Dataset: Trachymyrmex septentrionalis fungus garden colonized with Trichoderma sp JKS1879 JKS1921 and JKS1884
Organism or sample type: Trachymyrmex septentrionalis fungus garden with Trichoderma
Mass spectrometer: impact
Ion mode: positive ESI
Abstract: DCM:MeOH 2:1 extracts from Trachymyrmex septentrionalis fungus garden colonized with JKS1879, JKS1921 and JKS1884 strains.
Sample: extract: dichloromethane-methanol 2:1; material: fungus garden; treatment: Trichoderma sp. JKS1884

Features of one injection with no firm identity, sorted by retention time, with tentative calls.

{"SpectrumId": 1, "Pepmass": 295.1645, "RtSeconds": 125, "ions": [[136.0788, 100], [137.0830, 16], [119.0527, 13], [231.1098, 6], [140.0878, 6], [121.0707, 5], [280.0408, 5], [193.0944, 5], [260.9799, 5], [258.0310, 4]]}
Composition C15H23N2O4+; not identified further. Some main peaks are unassigned, so the spectrum may be mixed.

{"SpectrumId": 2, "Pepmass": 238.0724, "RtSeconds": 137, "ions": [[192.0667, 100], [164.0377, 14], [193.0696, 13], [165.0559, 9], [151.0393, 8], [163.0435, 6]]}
Ion C11H12NO5+, likely [M+H]+ of C11H11NO5; structure open. A better scan would help confirm this.
Candidates for C11H11NO5 [M+H]+, with the chance of each: CC(C(=O)O)N1Cc2c(O)cc(O)cc2C1=O (in silico): 0.15 | something else: 0.85
Assigned peaks: 151.0393: C8H7O3+ (loss of C3H5NO2) | 165.0559: C9H9O3+ (loss of C2H3NO2) | 192.0667: C10H10NO3+ (loss of CH2O2)

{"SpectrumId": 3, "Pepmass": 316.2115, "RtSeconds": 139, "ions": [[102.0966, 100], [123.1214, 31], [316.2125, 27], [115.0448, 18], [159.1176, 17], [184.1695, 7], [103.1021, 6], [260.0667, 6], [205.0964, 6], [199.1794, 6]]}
Composition C16H30NO5+; not identified further. A better scan would help confirm this. Some main peaks are unassigned, so the spectrum may be mixed.
